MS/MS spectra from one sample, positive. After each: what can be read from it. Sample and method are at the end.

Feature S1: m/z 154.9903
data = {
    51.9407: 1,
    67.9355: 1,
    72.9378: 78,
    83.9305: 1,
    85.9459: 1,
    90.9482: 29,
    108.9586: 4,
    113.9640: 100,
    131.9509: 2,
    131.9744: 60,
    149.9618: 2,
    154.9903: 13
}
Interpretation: Likely inorganic or metal-containing ion. Estimated probability 0.80. Retention 14.0 min.

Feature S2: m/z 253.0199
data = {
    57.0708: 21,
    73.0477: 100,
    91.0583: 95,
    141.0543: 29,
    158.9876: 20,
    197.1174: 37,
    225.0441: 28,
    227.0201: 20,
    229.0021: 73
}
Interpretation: Likely siloxane background ion. This scan alone may not settle the call. Estimated probability 0.93. Retention 14.2 min.

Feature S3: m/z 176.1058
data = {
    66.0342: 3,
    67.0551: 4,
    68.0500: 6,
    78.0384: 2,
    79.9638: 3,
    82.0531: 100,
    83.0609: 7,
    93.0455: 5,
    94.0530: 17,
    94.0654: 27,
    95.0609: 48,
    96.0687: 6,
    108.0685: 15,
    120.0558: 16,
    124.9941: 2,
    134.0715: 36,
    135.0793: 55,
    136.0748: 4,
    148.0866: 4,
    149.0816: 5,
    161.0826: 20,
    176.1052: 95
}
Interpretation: Low-mass fragments fit 161.0826 C8H9N4+, 134.0715 C7H8N3+, 120.0558 C6H6N3+, 94.0654 C6H8N+, 68.0500 C4H6N+. Retention 14.2 min.

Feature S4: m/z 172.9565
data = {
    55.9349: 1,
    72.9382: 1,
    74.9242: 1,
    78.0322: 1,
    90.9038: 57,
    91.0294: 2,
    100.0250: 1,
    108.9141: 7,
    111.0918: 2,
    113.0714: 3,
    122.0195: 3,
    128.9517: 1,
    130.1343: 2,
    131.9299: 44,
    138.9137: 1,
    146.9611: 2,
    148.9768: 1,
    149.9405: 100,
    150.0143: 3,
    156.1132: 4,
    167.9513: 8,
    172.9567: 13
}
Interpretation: Likely inorganic or metal-containing ion. Estimated probability 0.80. Retention 14.0 min.

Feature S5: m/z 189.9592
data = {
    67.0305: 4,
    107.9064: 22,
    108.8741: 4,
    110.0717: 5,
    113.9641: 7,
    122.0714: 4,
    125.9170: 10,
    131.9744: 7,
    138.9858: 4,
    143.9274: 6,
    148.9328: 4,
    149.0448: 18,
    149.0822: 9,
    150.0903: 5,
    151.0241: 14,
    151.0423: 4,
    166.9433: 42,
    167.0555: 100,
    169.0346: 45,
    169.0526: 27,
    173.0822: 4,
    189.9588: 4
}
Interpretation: Likely siloxane background ion. Estimated probability 0.95. Retention 14.0 min.

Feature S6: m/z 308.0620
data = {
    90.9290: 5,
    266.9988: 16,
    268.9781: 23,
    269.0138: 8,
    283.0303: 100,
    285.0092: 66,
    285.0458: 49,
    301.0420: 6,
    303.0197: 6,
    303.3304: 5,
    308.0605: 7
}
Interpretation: Likely metal adduct ion. Estimated probability 0.62. Retention 14.2 min.

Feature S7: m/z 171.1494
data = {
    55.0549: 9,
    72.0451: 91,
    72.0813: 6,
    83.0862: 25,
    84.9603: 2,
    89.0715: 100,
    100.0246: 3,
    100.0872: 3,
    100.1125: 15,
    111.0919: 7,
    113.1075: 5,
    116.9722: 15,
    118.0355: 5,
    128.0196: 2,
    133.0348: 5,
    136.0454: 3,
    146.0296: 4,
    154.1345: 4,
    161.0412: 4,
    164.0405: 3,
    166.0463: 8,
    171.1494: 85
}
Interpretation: Likely formula C9H18N2O ([M+H]+, ion C9H19N2O+). Estimated probability 0.87. Retention 14.4 min.
Peaks:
  55.0549 C4H7+
  72.0451 C3H6NO+ (C6H13N lost)
  72.0813 C4H10N+ (C5H9NO lost)
  83.0862 C6H11+ (C3H8N2O lost)
  89.0715 C3H9N2O+ (C6H10 lost)
  100.1125 C6H14N+ (C3H5NO lost)
  111.0919 C6H11N2+ (C3H8O lost)
  113.1075 C6H13N2+ (C3H6O lost)
  171.1494 precursor
Possible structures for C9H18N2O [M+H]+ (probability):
  3-Cyclohexyl-1,1-dimethylurea, CN(C)C(=O)NC1CCCCC1: 0.14
  something else: 0.86

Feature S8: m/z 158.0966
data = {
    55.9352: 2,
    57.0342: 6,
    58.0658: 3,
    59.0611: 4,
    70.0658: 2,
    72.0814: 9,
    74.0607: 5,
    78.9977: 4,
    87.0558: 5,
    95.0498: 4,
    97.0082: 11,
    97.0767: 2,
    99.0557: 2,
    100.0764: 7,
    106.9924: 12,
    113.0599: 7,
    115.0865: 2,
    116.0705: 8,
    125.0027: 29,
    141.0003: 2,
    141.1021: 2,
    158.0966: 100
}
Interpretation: Low-mass fragments fit 70.0658 C4H8N+, 58.0658 C3H8N+. Retention 14.2 min.

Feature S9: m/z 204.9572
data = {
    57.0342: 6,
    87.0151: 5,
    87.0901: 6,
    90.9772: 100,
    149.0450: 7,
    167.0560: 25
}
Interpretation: Unknown. Retention 14.4 min.

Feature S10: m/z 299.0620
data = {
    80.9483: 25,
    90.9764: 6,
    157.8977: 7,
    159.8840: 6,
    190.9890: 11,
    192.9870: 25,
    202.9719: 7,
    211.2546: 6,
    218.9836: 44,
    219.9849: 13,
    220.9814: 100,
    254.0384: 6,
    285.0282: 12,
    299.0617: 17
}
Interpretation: Likely inorganic or metal-containing ion. Estimated probability 0.80. Retention 14.4 min.

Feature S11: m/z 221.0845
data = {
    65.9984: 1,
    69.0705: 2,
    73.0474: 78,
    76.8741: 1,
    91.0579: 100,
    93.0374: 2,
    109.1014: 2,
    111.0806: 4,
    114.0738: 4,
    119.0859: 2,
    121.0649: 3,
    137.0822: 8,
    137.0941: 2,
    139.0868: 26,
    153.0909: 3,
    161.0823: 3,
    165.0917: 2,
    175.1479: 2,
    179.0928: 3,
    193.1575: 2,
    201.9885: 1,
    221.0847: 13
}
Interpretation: Likely metal adduct ion. Estimated probability 0.97. Retention 14.2 min.

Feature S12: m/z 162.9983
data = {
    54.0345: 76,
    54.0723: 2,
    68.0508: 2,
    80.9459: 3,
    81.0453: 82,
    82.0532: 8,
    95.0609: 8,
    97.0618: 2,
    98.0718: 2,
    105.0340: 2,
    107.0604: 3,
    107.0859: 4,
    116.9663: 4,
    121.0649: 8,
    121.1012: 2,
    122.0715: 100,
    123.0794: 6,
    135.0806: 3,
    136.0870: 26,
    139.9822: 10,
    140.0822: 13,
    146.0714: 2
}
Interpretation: Likely inorganic or metal-containing ion. This scan alone may not settle the call. Estimated probability 0.78. Retention 14.0 min.

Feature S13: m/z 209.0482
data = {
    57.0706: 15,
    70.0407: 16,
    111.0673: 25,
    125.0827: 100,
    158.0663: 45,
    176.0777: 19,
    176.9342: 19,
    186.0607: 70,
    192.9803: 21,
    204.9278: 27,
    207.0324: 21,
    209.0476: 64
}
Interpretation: Likely inorganic or metal-containing ion. This scan alone may not settle the call. Estimated probability 0.78. Retention 14.4 min.

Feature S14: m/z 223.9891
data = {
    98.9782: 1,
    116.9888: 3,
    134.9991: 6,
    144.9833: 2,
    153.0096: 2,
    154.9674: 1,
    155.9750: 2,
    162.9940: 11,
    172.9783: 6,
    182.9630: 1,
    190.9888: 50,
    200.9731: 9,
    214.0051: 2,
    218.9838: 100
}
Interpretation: Likely metal adduct ion. Estimated probability 0.58. Retention 14.4 min.

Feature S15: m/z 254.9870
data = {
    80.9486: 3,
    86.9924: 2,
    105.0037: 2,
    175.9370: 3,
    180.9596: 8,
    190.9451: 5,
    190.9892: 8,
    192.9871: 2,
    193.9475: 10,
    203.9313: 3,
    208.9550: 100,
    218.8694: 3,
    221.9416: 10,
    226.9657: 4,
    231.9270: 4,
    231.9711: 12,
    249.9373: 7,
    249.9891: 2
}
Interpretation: Likely inorganic or metal-containing ion. Estimated probability 0.80. Retention 14.4 min.

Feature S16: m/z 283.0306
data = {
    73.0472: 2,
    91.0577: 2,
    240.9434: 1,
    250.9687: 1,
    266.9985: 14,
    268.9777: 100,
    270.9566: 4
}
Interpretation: Likely inorganic or metal-containing ion. Estimated probability 0.80. Retention 14.3 min.

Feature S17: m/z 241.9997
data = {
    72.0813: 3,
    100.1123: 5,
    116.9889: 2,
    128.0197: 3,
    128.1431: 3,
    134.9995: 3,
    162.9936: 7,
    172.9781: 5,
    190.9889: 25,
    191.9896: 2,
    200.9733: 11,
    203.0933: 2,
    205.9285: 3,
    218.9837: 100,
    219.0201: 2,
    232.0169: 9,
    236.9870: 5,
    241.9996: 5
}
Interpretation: Likely inorganic or metal-containing ion. Estimated probability 0.80. Retention 14.4 min.

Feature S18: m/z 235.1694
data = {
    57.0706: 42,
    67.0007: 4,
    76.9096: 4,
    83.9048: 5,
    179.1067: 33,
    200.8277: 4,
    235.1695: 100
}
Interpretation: Tentatively 3,5-Ditert-butyl-4-hydroxybenzaldehyde, CC(C)(C)c1cc(C=O)cc(C(C)(C)C)c1O (C15H22O2, [M+H]+). Estimated probability 0.53. Retention 14.0 min.
Peaks:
  57.0706 C4H9+
  179.1067 C11H15O2+ (C4H8 lost)
  235.1695 precursor
Possible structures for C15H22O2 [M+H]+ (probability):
  3,5-Ditert-butyl-4-hydroxybenzaldehyde, CC(C)(C)c1cc(C=O)cc(C(C)(C)C)c1O: 0.53
  3,5-Di-tert-butylsalicylaldehyde, CC(C)(C)c1cc(C=O)c(O)c(C(C)(C)C)c1: 0.08
  something else: 0.39

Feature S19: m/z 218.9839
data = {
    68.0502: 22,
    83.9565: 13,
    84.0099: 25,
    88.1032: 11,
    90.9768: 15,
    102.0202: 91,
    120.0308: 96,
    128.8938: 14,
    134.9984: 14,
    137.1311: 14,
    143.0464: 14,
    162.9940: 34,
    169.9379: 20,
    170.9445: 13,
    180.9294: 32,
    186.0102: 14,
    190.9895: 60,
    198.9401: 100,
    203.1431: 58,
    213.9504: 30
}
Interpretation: Neutral losses: CO to 190.9895. Retention 14.4 min.

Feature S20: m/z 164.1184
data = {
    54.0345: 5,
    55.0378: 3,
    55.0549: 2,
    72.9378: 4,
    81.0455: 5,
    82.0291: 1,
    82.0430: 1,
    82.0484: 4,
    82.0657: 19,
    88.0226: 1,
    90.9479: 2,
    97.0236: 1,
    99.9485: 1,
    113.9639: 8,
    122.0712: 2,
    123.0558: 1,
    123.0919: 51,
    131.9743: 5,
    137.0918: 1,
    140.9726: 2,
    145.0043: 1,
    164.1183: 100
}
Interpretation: Ion formula C9H14N3+; adduct and structure open. This scan alone may not settle the call. Estimated probability 0.98. Retention 14.1 min.
Peaks:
  54.0345 C3H4N+
  81.0455 C4H5N2+ (C5H9N lost)
  82.0657 C5H8N+ (C4H6N2 lost)
  122.0712 C6H8N3+ (C3H6 lost)
  123.0919 C7H11N2+ (C2H3N lost)
  164.1183 precursor

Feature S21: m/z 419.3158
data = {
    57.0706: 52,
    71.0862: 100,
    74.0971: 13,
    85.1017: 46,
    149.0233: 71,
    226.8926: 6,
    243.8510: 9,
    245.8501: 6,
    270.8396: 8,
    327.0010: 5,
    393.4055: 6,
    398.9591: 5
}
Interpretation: Likely formula C26H42O4 ([M+H]+, ion C26H43O4+). Class: Benzene and substituted derivatives. Estimated probability 0.96. Retention 14.0 min.
Peaks:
  57.0706 C4H9+
  71.0862 C5H11+
  85.1017 C6H13+
  149.0233 C8H5O3+
Possible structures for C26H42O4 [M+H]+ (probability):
  Diisononyl phthalate, CC(C)CCCCCCOC(=O)c1ccccc1C(=O)OCCCCCCC(C)C: 0.30
  Bis(3,5,5-trimethylhexyl) phthalate, CC(CCOC(=O)c1ccccc1C(=O)OCCC(C)CC(C)(C)C)CC(C)(C)C: 0.05
  bis(2,4-dimethylheptyl) benzene-1,2-dicarboxylate, CCCC(C)CC(C)COC(=O)c1ccccc1C(=O)OCC(C)CC(C)CCC: 0.03
  something else: 0.62

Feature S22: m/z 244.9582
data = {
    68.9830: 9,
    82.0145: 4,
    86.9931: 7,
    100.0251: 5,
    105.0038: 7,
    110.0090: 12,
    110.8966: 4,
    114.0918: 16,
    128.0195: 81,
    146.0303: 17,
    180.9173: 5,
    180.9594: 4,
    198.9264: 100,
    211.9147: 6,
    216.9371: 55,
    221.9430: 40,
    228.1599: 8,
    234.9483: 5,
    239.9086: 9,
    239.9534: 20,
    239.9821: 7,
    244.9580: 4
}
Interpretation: Likely inorganic or metal-containing ion. Estimated probability 0.80. Retention 14.4 min.

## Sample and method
Source given for the study: environmental samples
MS platform: Q Exactive HF
Preparation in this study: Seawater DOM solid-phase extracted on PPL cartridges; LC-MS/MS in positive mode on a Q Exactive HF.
Method: LC-MS/MS positive mode, Q Exactive HF
Extract: PPL solid-phase extraction
Material: seawater dissolved organic matter
Setting: incubation experiment E1
Project: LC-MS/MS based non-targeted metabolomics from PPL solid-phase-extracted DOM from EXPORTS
Keywords: DOM, LC-MS/MS
